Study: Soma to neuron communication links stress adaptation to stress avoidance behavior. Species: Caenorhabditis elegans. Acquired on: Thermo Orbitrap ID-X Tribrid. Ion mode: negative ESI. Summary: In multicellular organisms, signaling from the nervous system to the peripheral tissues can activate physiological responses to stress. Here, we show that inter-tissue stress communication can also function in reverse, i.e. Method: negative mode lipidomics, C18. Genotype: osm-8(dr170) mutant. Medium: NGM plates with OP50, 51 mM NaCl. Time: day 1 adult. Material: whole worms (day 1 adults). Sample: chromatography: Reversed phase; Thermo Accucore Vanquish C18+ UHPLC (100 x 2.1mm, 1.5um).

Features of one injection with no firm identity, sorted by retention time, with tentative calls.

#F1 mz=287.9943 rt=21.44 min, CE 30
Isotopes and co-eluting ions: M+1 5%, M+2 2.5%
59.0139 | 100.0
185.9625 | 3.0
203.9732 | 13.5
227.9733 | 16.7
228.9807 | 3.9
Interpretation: Mass differences fit C2H4O2 to 227.9733. Candidate ion formulas, none certain: C8H8N3O5P2- 0.66. If right, neutral C8H9N3O5P2, [M-H]-. Under C8H8N3O5P2-: main product ions: 227.9733 C6H4N3O3P2-, 203.9732 C4H4N3O3P2-, 59.0139 C2H3O2-.

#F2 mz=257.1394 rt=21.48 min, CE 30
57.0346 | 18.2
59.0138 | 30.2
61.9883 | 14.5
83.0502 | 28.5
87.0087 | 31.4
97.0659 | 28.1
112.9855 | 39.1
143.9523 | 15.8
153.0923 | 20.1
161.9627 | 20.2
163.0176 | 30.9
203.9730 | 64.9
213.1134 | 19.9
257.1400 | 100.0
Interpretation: Composition C13H21O5-; not identified further. The spectrum may be mixed.
Peak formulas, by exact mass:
- 257.1400 = precursor
- 213.1134 = C11H17O4- (loss of C2H4O)
- 153.0923 = C9H13O2-
- 97.0659 = C6H9O-
- 87.0087 = C3H3O3-
- 83.0502 = C5H7O-
- 59.0138 = C2H3O2-
- 57.0346 = C3H5O-

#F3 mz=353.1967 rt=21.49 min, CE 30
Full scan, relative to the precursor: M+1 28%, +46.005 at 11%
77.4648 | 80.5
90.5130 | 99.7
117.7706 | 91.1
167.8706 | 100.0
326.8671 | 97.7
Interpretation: Composition C19H29O6-; not identified further. A better scan would help confirm this. Some main peaks are unassigned, so the spectrum may be mixed.

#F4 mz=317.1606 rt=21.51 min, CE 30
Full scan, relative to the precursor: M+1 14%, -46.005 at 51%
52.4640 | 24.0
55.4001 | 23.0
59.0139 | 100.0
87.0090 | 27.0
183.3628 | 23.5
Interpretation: Best ion formula, uncertain: C15H25O7-. A better scan would help confirm this.
Peak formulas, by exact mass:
- 87.0090 = C3H3O3-
- 59.0139 = C2H3O2-

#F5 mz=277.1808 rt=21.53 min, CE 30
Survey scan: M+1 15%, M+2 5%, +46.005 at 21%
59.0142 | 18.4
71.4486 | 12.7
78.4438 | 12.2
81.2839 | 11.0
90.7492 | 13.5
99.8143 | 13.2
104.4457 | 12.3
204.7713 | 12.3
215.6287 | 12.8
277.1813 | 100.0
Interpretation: Composition C17H25O3-; not identified further. A better scan would help confirm this.

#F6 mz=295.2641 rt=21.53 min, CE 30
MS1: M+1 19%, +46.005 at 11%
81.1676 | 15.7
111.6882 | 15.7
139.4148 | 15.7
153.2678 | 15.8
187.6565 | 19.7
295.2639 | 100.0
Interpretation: Composition C19H35O2-; not identified further. A better scan would help confirm this.

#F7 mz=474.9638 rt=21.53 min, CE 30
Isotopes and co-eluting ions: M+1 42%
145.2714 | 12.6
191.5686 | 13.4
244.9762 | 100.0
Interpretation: Likely inorganic or metal-containing ion. A better scan would help confirm this.

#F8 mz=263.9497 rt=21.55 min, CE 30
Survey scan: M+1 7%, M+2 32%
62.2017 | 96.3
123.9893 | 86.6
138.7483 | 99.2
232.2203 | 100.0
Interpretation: Likely inorganic or metal-containing ion. A better scan would help confirm this.
